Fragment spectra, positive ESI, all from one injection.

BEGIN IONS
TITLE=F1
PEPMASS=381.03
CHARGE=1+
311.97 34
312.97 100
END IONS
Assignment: Reads as inorganic or metal-containing ion. This scan alone may not settle the call. Retention 1575 s. CE 35.

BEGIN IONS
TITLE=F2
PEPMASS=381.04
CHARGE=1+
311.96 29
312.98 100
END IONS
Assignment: Reads as inorganic or metal-containing ion. This scan alone may not settle the call. Retention 1581 s. CE 35.

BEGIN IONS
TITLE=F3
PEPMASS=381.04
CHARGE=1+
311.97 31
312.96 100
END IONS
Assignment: Reads as inorganic or metal-containing ion. This scan alone may not settle the call. Retention 1597 s. CE 35.

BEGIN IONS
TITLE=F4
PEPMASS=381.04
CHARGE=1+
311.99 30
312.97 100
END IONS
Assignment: Reads as inorganic or metal-containing ion. This scan alone may not settle the call. Retention 1604 s. CE 35.

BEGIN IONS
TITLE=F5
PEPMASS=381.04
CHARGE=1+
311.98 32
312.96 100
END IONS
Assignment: Reads as inorganic or metal-containing ion. This scan alone may not settle the call. Retention 1606 s. CE 35.

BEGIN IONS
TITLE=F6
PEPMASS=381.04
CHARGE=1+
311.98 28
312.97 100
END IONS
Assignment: Reads as inorganic or metal-containing ion. This scan alone may not settle the call. Retention 1608 s. CE 35.

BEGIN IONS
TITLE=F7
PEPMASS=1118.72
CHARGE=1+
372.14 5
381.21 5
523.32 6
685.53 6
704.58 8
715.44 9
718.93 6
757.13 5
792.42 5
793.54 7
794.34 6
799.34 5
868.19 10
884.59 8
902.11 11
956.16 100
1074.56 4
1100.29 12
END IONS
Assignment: Ion formula probably C60H96N9O11+. This ion alone may not settle the call. Retention 1612 s. CE 35.

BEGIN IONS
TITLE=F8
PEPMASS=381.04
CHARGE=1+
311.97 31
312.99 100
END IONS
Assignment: Reads as inorganic or metal-containing ion. This scan alone may not settle the call. Retention 1640 s. CE 35.

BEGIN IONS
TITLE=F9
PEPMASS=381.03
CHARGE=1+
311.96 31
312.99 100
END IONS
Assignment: Reads as inorganic or metal-containing ion. Retention 1649 s. CE 35.

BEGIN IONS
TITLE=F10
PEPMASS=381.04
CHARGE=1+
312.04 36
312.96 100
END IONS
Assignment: Reads as inorganic or metal-containing ion. This scan alone may not settle the call. Retention 1651 s. CE 35.

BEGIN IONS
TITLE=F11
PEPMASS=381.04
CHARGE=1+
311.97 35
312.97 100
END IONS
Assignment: Reads as inorganic or metal-containing ion. This scan alone may not settle the call. Retention 1655 s. CE 35.

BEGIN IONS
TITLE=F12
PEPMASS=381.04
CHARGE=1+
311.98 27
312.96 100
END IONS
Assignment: Reads as inorganic or metal-containing ion. This scan alone may not settle the call. Retention 1660 s. CE 35.

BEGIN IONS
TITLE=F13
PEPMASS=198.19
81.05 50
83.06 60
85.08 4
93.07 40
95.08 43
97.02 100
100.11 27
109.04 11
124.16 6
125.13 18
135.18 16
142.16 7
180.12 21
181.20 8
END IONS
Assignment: Ion formula probably C12H24NO+. This scan alone may not settle the call. Retention 1660 s. CE 35.

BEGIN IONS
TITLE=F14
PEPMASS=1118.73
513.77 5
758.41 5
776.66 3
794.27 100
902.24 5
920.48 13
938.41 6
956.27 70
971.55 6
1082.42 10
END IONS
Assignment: Ion formula probably C60H96N9O11+. This ion alone may not settle the call. Retention 1661 s. CE 35.

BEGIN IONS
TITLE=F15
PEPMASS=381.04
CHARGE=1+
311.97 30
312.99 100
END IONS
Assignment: Reads as inorganic or metal-containing ion. This scan alone may not settle the call. Retention 1664 s. CE 35.

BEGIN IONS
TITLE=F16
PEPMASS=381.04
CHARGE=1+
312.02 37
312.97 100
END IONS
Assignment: Reads as metal adduct ion. Retention 1669 s. CE 35.

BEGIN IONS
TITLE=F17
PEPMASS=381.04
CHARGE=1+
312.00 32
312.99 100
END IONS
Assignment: Reads as inorganic or metal-containing ion. This scan alone may not settle the call. Retention 1675 s. CE 35.

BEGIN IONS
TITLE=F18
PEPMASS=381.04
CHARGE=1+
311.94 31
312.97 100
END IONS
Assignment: Reads as inorganic or metal-containing ion. This scan alone may not settle the call. Retention 1677 s. CE 35.

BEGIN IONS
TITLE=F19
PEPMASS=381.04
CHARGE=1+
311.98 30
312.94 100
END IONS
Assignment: Reads as inorganic or metal-containing ion. This scan alone may not settle the call. Retention 1679 s. CE 35.

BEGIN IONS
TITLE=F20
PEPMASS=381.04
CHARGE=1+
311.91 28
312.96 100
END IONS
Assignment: Reads as inorganic or metal-containing ion. This scan alone may not settle the call. Retention 1684 s. CE 35.

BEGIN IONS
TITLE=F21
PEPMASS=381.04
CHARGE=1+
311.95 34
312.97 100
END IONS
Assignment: Reads as inorganic or metal-containing ion. This scan alone may not settle the call. Retention 1686 s. CE 35.

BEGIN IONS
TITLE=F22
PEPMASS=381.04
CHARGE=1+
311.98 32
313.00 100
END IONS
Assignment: Reads as inorganic or metal-containing ion. This scan alone may not settle the call. Retention 1690 s. CE 35.

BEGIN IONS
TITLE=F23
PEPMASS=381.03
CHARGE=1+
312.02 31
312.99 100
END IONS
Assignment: Reads as inorganic or metal-containing ion. This scan alone may not settle the call. Retention 1694 s. CE 35.

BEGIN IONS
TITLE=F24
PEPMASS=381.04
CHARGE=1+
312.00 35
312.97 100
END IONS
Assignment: Reads as inorganic or metal-containing ion. This scan alone may not settle the call. Retention 1695 s. CE 35.

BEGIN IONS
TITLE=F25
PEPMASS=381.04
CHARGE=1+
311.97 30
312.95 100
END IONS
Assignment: Reads as inorganic or metal-containing ion. This scan alone may not settle the call. Retention 1712 s. CE 35.

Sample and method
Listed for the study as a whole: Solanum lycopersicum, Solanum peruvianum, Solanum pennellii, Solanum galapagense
MS platform: LTQ-FT (Thermo Fisher Scientific)
Run details: tissue: fruit; organism: Solanum pimpinellifolium; cultivar: LA1589
Data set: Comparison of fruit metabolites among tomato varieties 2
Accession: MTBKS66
